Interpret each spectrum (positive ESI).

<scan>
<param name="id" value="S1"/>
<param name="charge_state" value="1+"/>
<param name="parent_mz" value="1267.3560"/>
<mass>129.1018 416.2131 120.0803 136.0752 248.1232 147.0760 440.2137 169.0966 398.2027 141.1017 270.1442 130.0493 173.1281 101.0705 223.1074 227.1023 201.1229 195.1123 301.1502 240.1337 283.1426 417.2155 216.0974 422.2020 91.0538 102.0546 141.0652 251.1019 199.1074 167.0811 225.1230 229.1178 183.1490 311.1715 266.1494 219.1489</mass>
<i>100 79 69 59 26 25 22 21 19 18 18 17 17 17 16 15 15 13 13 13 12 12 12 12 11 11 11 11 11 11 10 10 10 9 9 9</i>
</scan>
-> Unknown. The spectrum may be mixed. Elutes at 7.9 min. Collision energy 35.

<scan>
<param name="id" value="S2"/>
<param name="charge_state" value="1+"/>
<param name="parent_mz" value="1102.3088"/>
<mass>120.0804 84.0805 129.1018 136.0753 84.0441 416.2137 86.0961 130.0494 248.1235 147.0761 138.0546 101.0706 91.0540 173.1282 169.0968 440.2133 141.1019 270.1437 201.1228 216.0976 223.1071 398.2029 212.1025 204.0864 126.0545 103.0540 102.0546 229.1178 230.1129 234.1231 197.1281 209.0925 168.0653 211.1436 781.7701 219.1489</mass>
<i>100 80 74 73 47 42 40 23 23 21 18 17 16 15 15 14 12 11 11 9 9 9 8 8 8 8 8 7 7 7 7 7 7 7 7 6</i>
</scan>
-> No confident match or formula. The spectrum may be mixed. Elutes at 8.0 min. Collision energy 35.

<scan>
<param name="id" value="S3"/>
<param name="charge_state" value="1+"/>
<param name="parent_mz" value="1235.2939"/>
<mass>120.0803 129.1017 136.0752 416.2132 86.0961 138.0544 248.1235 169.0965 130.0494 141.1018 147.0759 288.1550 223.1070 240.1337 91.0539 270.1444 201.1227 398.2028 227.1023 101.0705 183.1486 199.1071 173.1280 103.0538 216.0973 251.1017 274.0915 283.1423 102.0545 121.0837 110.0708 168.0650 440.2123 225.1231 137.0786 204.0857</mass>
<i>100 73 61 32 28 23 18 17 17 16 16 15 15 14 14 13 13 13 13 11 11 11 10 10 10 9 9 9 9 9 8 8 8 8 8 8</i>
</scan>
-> No confident match or formula. Elutes at 8.0 min. Collision energy 35.

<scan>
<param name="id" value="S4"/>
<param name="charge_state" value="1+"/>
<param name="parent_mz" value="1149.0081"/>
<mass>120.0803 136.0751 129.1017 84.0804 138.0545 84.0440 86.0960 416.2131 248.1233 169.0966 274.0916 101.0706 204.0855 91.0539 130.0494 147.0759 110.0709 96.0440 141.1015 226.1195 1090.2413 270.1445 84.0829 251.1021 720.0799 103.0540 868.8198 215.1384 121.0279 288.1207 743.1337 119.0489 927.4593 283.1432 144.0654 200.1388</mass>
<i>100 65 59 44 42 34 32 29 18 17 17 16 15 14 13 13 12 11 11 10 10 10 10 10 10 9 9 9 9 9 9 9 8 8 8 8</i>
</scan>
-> No annotation. Elutes at 8.0 min. Collision energy 35.

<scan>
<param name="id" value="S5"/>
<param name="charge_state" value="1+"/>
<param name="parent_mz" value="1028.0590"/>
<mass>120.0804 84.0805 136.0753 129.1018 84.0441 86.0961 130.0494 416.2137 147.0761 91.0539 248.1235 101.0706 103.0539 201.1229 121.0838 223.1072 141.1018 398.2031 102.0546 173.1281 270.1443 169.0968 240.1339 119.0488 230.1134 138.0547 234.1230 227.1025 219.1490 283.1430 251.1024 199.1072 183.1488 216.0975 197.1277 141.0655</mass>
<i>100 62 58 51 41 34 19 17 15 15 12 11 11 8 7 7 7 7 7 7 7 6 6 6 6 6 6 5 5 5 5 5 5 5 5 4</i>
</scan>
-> Not annotated. The spectrum may be mixed. Elutes at 8.0 min. Collision energy 35.

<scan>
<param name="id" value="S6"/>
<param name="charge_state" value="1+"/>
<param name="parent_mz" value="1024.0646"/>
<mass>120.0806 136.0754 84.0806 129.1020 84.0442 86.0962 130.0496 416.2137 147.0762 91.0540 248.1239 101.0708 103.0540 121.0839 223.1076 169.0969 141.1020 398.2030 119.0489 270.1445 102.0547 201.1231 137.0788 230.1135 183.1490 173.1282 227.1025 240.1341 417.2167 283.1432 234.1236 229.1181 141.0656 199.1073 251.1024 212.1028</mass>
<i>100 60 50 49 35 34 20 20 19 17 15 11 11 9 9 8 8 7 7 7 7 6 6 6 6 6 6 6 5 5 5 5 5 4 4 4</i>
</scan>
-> No confident match or formula. Elutes at 8.1 min. Collision energy 35.

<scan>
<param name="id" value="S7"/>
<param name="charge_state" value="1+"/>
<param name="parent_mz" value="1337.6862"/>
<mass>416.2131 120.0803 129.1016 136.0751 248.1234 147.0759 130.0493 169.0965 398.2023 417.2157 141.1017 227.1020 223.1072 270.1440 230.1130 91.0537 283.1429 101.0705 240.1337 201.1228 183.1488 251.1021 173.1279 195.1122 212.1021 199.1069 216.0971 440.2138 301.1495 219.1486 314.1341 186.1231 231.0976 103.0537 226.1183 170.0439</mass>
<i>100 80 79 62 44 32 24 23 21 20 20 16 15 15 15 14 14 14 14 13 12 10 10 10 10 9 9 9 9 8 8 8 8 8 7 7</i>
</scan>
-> Not annotated. Elutes at 8.1 min. Collision energy 35.

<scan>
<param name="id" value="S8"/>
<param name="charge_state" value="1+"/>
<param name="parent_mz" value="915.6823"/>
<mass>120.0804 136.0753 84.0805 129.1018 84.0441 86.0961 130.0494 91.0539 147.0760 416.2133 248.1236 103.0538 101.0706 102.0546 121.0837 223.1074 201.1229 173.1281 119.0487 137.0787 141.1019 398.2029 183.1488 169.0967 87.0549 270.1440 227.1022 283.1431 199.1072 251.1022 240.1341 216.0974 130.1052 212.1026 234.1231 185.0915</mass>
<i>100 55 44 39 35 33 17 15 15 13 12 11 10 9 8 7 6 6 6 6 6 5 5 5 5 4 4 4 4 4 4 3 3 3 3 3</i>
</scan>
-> No annotation. The spectrum may be mixed. Elutes at 8.1 min. Collision energy 35.

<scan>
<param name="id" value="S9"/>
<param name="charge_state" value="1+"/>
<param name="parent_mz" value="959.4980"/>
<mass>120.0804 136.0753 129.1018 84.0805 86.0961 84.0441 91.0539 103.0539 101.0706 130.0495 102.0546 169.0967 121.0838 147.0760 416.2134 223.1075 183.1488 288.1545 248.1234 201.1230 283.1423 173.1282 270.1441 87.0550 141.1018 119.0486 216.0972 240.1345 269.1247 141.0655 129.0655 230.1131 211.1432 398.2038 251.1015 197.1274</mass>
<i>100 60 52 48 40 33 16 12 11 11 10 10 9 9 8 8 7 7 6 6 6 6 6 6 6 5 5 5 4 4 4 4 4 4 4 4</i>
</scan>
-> Not annotated. The spectrum may be mixed. Elutes at 8.1 min. Collision energy 35.

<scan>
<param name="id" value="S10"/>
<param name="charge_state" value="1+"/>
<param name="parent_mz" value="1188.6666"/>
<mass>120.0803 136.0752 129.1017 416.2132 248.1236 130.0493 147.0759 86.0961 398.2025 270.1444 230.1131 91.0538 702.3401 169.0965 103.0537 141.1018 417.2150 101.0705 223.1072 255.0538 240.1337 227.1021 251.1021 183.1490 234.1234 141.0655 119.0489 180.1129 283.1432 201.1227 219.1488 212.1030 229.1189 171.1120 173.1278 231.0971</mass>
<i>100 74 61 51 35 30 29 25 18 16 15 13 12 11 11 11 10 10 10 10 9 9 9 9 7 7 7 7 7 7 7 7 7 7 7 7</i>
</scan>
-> Unassigned. The spectrum may be mixed. Elutes at 8.1 min. Collision energy 35.

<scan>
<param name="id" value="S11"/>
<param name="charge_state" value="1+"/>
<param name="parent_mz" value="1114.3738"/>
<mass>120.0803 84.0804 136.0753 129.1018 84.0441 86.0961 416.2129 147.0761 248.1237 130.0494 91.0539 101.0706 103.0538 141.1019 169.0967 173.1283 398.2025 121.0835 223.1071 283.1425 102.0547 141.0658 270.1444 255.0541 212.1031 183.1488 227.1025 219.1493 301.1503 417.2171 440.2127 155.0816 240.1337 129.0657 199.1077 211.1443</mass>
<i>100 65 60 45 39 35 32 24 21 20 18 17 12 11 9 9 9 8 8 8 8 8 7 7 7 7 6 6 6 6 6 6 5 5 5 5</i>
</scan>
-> Not annotated. The spectrum may be mixed. Elutes at 8.1 min. Collision energy 35.

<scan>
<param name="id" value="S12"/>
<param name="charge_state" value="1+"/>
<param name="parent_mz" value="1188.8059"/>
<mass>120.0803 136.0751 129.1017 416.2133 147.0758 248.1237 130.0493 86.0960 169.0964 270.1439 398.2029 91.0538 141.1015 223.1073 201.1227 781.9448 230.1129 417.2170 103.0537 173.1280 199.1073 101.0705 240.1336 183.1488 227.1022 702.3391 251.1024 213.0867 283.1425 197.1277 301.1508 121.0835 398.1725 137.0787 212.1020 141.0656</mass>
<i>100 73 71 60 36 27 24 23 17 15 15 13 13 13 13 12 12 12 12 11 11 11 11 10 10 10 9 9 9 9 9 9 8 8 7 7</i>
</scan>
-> No annotation. The spectrum may be mixed. Elutes at 8.1 min. Collision energy 35.

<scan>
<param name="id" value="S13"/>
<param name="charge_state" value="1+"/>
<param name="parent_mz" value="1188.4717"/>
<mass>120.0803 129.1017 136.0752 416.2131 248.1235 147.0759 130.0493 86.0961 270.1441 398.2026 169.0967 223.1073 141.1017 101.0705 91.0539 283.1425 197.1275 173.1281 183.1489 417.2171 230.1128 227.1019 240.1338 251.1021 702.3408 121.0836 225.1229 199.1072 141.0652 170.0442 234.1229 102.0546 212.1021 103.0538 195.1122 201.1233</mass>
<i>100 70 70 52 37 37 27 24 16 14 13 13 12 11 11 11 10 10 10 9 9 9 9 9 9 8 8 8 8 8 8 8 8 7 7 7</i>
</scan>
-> Unassigned. The spectrum may be mixed. Elutes at 8.2 min. Collision energy 35.

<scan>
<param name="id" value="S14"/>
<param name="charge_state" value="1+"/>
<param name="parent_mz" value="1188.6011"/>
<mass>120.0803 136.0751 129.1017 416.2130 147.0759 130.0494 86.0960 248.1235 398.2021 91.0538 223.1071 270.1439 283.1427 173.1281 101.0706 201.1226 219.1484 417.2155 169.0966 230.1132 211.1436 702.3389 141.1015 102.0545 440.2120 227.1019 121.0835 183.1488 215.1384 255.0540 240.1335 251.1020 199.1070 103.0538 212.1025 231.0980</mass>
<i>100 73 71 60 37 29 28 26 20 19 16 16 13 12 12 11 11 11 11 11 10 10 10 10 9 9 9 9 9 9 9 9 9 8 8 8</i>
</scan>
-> Unassigned. The spectrum may be mixed. Elutes at 8.2 min. Collision energy 35.

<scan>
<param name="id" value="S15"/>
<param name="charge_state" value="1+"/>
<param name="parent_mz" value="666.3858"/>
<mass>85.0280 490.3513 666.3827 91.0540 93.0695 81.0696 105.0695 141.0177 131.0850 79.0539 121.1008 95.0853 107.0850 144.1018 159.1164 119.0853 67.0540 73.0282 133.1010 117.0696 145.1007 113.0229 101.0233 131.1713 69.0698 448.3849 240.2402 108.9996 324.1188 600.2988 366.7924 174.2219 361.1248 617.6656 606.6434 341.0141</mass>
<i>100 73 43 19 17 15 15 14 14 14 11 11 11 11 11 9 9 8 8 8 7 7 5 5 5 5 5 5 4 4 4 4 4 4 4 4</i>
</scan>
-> Mass differences fit C6H8O6 to 490.3513. Ranked ion formulas (unconfirmed): C35H56NO11+ (100% of fragment height). Elutes at 8.2 min. Collision energy 35.

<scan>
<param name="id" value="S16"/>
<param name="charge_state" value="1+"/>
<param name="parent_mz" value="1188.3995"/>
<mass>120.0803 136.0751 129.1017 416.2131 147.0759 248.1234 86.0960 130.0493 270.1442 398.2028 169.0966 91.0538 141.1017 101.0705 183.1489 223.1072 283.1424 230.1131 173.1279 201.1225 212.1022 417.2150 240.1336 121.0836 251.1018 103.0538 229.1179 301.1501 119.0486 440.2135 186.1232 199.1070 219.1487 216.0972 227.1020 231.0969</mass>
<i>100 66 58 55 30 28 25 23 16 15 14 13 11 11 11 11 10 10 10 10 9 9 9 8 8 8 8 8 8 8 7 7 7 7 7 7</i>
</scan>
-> Not annotated. Elutes at 8.2 min. Collision energy 35.

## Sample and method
Source: Homo sapiens
MS platform: Thermo Orbitrap Fusion Lumos Tribrid
Study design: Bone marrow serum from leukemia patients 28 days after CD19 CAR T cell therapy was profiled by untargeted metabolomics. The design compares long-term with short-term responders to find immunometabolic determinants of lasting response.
Time: day 28 after CAR T infusion
Clinical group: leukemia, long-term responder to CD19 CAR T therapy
Treatment: CD19 CAR T cell therapy
Material: bone marrow serum
Method: reversed-phase positive
Study: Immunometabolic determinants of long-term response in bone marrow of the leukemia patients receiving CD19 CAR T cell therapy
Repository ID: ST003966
